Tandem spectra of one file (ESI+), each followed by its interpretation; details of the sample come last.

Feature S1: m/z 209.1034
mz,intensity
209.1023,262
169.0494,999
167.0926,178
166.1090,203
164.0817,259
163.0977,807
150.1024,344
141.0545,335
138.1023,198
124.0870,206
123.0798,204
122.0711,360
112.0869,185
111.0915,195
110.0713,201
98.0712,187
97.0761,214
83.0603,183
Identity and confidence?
Ion formula probably C9H13N4O2+. This scan alone may not settle the call. (p = 0.76). Retention time: 11.5 min.
Assigned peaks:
209.1023 = precursor
167.0926 = C7H11N4O+
164.0817 = C8H10N3O+
163.0977 = C8H11N4+
150.1024 = C8H12N3+
138.1023 = C7H12N3+
124.0870 = C6H10N3+
122.0711 = C6H8N3+
112.0869 = C5H10N3+
111.0915 = C6H11N2+
110.0713 = C5H8N3+
98.0712 = C4H8N3+
97.0761 = C5H9N2+
83.0603 = C4H7N2+

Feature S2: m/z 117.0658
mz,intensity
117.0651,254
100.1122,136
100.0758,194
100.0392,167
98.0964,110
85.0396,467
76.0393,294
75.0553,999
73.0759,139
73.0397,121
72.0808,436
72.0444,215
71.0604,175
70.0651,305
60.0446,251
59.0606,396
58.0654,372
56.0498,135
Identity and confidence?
Likely formula C4H8N2O2 ([M+H]+, ion C4H9N2O2+). (p = 0.88). Retention time: 11.5 min.
Assigned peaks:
117.0651 = precursor
100.0392 = C4H6NO2+
85.0396 = C3H5N2O+
76.0393 = C2H6NO2+
75.0553 = C2H7N2O+
73.0759 = C3H9N2+
73.0397 = C2H5N2O+
72.0444 = C3H6NO+
71.0604 = C3H7N2+
60.0446 = C2H6NO+
59.0606 = C2H7N2+
58.0654 = C3H8N+
56.0498 = C3H6N+
Ranked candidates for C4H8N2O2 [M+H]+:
CC(=O)NNC(C)=O 0.13
N-Acetylglycinamide, CC(=O)NCC(N)=O 0.04
none of these 0.83

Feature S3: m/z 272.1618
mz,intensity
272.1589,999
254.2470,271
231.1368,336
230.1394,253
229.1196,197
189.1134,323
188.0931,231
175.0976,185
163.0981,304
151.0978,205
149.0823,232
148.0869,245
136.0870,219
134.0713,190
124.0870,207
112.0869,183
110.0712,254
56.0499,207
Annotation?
Low-mass fragments fit 163.0981 C8H11N4+, 151.0978 C7H11N4+, 149.0823 C7H9N4+, 136.0870 C7H10N3+, 124.0870 C6H10N3+, 112.0869 C5H10N3+, 110.0712 C5H8N3+, 56.0499 C3H6N+. Commonly read as 110.0712 (histidine immonium), though other structures fit. Retention time: 11.5 min.

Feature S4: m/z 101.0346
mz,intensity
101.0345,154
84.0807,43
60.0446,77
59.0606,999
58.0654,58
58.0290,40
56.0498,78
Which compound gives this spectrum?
Likely formula C3H4N2O2 ([M+H]+, ion C3H5N2O2+). Much of the strong signal is not assigned to this ion. Retention time: 11.6 min.

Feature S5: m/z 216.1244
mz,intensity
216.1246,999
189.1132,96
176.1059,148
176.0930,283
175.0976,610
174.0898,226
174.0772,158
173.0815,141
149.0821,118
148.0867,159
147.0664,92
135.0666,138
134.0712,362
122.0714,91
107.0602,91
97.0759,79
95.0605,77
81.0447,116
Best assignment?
The ion is C11H14N5+. This scan alone may not settle the call. (p = 0.94). Retention time: 11.6 min.
Assigned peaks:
216.1246 = precursor
189.1132 = C10H13N4+
176.1059 = C9H12N4+•
176.0930 = C8H10N5+
175.0976 = C9H11N4+
174.0898 = C9H10N4+•
174.0772 = C8H8N5+
173.0815 = C9H9N4+
149.0821 = C7H9N4+
148.0867 = C8H10N3+
147.0664 = C7H7N4+
135.0666 = C6H7N4+
134.0712 = C7H8N3+
122.0714 = C6H8N3+
107.0602 = C6H7N2+
97.0759 = C5H9N2+
95.0605 = C5H7N2+
81.0447 = C4H5N2+

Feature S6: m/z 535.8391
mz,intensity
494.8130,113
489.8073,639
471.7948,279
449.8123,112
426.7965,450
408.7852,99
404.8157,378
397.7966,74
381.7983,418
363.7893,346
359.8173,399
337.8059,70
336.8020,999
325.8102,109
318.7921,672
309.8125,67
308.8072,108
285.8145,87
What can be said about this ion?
Likely inorganic or metal-containing ion. (p = 0.80). Retention time: 11.6 min.

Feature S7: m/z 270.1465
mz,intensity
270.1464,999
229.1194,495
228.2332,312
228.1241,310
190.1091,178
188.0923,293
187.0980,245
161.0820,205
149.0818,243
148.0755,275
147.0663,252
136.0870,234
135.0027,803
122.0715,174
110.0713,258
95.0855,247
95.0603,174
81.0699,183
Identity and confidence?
Low-mass fragments fit 161.0820 C8H9N4+, 149.0818 C7H9N4+, 147.0663 C7H7N4+, 136.0870 C7H10N3+, 122.0715 C6H8N3+, 110.0713 C5H8N3+, 95.0855 C7H11+, 95.0603 C5H7N2+, 81.0699 C6H9+. Commonly read as 110.0713 (histidine immonium), though other structures fit. Retention time: 11.6 min.

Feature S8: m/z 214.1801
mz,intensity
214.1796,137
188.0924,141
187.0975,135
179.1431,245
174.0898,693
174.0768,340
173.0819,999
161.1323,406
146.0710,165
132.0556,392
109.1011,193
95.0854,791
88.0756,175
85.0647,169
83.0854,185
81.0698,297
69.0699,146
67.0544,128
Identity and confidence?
Likely formula C12H20O2 ([M+NH4]+, ion C12H24NO2+). Retention time: 11.6 min.

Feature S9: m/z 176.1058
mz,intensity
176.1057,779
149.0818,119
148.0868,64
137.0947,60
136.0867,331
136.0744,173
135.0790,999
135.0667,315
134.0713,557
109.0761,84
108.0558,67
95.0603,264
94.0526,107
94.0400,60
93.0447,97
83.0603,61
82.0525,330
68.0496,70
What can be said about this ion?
Low-mass fragments fit 149.0818 C7H9N4+, 148.0868 C8H10N3+, 136.0867 C7H10N3+, 135.0667 C6H7N4+, 134.0713 C7H8N3+, 109.0761 C6H9N2+, 108.0558 C5H6N3+, 68.0496 C4H6N+. Retention time: 11.6 min.

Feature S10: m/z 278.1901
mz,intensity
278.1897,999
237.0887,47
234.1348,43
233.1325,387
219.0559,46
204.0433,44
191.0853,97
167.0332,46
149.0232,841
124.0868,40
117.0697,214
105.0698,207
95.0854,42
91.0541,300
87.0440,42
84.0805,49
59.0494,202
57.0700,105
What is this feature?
The ion is C20H24N+. Likely class: Dibenzocycloheptenes. (p = 1.00). Retention time: 11.7 min.
Assigned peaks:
278.1897 = precursor
233.1325 = C18H17+
191.0853 = C15H11+
117.0697 = C9H9+
105.0698 = C8H9+
95.0854 = C7H11+
91.0541 = C7H7+
84.0805 = C5H10N+
57.0700 = C4H9+

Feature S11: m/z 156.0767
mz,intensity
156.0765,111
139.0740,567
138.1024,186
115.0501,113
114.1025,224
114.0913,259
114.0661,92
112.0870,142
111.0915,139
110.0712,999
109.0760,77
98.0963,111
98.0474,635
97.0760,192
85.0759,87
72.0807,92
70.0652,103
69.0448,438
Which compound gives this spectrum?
Likely histidine, NC(Cc1c[nH]cn1)C(=O)O (C6H9N3O2, [M+H]+). (p = 0.76). Retention time: 11.7 min.
Assigned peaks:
156.0765 = precursor
139.0740 = C6H9N3O+•
115.0501 = C4H7N2O2+
114.0661 = C4H8N3O+
112.0870 = C5H10N3+
110.0712 = C5H8N3+ histidine immonium
97.0760 = C5H9N2+
85.0759 = C4H9N2+
72.0807 = C4H10N+
70.0652 = C4H8N+
69.0448 = C3H5N2+
Ranked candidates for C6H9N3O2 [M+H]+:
histidine, NC(Cc1c[nH]cn1)C(=O)O 0.76
none of these 0.24

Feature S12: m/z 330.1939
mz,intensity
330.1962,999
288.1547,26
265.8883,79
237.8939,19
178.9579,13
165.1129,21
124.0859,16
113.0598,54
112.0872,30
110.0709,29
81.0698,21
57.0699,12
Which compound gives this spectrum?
Low-mass fragments fit 165.1129 C8H13N4+, 113.0598 C6H9O2+, 112.0872 C5H10N3+, 110.0709 C5H8N3+, 81.0698 C6H9+, 57.0699 C4H9+. Commonly read as 110.0709 (histidine immonium), though other structures fit. Retention time: 11.7 min.

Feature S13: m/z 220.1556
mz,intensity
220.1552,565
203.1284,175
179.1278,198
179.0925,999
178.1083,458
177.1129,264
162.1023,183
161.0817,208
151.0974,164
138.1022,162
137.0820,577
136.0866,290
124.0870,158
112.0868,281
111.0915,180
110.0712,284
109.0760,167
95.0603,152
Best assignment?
Ion formula probably C11H18N5+. (p = 0.52). Retention time: 11.7 min.
Assigned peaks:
220.1552 = precursor
203.1284 = C11H15N4+
178.1083 = C8H12N5+
162.1023 = C9H12N3+
161.0817 = C8H9N4+
151.0974 = C7H11N4+
138.1022 = C7H12N3+
137.0820 = C6H9N4+
136.0866 = C7H10N3+
124.0870 = C6H10N3+
112.0868 = C5H10N3+
111.0915 = C6H11N2+
110.0712 = C5H8N3+
109.0760 = C6H9N2+
95.0603 = C5H7N2+

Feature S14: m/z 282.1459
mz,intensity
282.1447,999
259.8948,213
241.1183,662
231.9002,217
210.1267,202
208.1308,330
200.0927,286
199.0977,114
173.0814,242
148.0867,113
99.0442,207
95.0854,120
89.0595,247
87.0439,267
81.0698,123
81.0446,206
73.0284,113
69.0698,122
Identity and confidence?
Low-mass fragments fit 148.0867 C8H10N3+, 99.0442 C5H7O2+, 95.0854 C7H11+, 89.0595 C4H9O2+, 87.0439 C4H7O2+, 81.0698 C6H9+, 81.0446 C4H5N2+, 73.0284 C3H5O2+, 69.0698 C5H9+. Commonly read as 89.0595 (polyethylene glycol unit), though other structures fit. Retention time: 11.7 min.

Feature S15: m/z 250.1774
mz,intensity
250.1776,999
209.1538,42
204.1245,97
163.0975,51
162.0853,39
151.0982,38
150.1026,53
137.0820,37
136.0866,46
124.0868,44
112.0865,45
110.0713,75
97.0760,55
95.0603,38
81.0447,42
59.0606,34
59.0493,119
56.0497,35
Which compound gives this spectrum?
The ion is C13H25NNaO2+. Another ion of the same compound would help confirm this. Retention time: 11.7 min.

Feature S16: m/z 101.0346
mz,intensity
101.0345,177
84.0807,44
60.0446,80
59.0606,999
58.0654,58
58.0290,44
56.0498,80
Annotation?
Likely formula C3H4N2O2 ([M+H]+, ion C3H5N2O2+). Much of the strong signal is not assigned to this ion. Retention time: 11.7 min.

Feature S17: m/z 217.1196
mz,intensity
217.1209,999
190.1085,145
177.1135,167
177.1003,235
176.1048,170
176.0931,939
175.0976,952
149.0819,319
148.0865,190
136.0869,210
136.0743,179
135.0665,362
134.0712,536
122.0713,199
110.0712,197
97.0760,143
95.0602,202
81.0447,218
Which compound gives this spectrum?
Ion formula probably C10H13N6+. (p = 0.74). Retention time: 11.8 min.
Assigned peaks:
217.1209 = precursor
190.1085 = C9H12N5+
177.1003 = C8H11N5+•
176.1048 = C9H12N4+•
176.0931 = C8H10N5+
175.0976 = C9H11N4+
149.0819 = C7H9N4+
148.0865 = C8H10N3+
136.0869 = C7H10N3+
136.0743 = C6H8N4+•
135.0665 = C6H7N4+
134.0712 = C7H8N3+
122.0713 = C6H8N3+
110.0712 = C5H8N3+
97.0760 = C5H9N2+
95.0602 = C5H7N2+
81.0447 = C4H5N2+

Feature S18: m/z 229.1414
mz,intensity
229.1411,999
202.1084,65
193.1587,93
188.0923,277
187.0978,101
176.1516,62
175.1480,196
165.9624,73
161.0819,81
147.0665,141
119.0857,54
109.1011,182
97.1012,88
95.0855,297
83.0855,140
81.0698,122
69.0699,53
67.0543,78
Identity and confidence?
Low-mass fragments fit 109.1011 C8H13+, 95.0855 C7H11+, 83.0855 C6H11+. Retention time: 11.8 min.

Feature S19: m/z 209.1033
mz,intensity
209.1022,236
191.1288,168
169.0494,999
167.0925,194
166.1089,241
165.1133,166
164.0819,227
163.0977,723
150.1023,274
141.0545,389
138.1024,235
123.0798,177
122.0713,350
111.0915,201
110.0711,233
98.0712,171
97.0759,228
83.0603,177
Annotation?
Ion formula probably C9H13N4O2+. This scan alone may not settle the call. (p = 0.76). Retention time: 11.8 min.
Assigned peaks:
209.1022 = precursor
167.0925 = C7H11N4O+
165.1133 = C8H13N4+
164.0819 = C8H10N3O+
163.0977 = C8H11N4+
150.1023 = C8H12N3+
138.1024 = C7H12N3+
122.0713 = C6H8N3+
111.0915 = C6H11N2+
110.0711 = C5H8N3+
98.0712 = C4H8N3+
97.0759 = C5H9N2+
83.0603 = C4H7N2+

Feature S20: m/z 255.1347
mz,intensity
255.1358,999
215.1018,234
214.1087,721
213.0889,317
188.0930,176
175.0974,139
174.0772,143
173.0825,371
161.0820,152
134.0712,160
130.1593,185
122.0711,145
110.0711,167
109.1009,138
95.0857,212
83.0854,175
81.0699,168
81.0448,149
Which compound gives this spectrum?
Low-mass fragments fit 174.0772 C8H8N5+, 173.0825 C9H9N4+, 161.0820 C8H9N4+, 134.0712 C7H8N3+, 122.0711 C6H8N3+, 110.0711 C5H8N3+, 109.1009 C8H13+, 95.0857 C7H11+, 83.0854 C6H11+, 81.0699 C6H9+, 81.0448 C4H5N2+. Commonly read as 110.0711 (histidine immonium), though other structures fit. Retention time: 11.8 min.

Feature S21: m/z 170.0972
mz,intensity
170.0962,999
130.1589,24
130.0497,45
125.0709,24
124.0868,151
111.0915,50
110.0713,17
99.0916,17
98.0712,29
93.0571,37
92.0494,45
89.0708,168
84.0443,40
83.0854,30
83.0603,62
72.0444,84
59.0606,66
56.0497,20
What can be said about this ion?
Mass differences fit C6H6 to 92.0494. Low-mass fragments fit 92.0494 C6H6N+. Retention time: 11.8 min.

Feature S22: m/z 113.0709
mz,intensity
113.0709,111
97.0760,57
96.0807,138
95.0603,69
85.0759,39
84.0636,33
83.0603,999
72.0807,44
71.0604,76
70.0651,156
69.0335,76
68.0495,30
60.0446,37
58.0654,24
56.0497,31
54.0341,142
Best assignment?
Likely formula C5H8N2O ([M+H]+, ion C5H9N2O+). (p = 0.76). Retention time: 11.8 min.
Assigned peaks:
113.0709 = precursor
95.0603 = C5H7N2+
83.0603 = C4H7N2+
71.0604 = C3H7N2+
70.0651 = C4H8N+
69.0335 = C4H5O+
54.0341 = C3H4N+

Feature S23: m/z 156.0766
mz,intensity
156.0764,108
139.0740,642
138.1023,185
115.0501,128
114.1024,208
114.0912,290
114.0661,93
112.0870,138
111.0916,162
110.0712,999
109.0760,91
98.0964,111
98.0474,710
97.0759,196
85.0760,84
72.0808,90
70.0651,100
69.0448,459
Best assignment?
Likely histidine, NC(Cc1c[nH]cn1)C(=O)O (C6H9N3O2, [M+H]+). (p = 0.76). Retention time: 11.8 min.
Assigned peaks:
156.0764 = precursor
139.0740 = C6H9N3O+•
115.0501 = C4H7N2O2+
114.0661 = C4H8N3O+
112.0870 = C5H10N3+
110.0712 = C5H8N3+ histidine immonium
97.0759 = C5H9N2+
85.0760 = C4H9N2+
72.0808 = C4H10N+
70.0651 = C4H8N+
69.0448 = C3H5N2+
Ranked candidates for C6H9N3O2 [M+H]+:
histidine, NC(Cc1c[nH]cn1)C(=O)O 0.76
none of these 0.24

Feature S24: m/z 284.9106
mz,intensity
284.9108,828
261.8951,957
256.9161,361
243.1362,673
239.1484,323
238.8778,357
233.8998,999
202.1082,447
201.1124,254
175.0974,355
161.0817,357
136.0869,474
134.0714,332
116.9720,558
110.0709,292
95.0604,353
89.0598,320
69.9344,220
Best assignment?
Likely inorganic or metal-containing ion. This scan alone may not settle the call. (p = 0.78). Retention time: 11.9 min.

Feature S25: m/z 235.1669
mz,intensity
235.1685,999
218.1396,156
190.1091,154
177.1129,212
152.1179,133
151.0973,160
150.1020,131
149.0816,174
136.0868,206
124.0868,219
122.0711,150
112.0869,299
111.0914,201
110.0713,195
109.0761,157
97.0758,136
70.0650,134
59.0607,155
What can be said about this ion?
Mass differences fit NH3 to 218.1396, C2H7N to 190.1091. Formula candidates: C11H19N6+, score 0.59. If C11H19N6+: fragments: 218.1396 C11H16N5+, 190.1091 C9H12N5+, 152.1179 C8H14N3+, 151.0973 C7H11N4+, 150.1020 C8H12N3+, 149.0816 C7H9N4+, 136.0868 C7H10N3+, 124.0868 C6H10N3+, 122.0711 C6H8N3+, 112.0869 C5H10N3+, 111.0914 C6H11N2+, 110.0713 C5H8N3+, 109.0761 C6H9N2+, 97.0758 C5H9N2+, 70.0650 C4H8N+, 59.0607 C2H7N2+. Retention time: 11.9 min.

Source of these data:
Acquired on: Q Exactive
Run type: standard
Method: C18 positive ESI Q Exactive Plus
Title: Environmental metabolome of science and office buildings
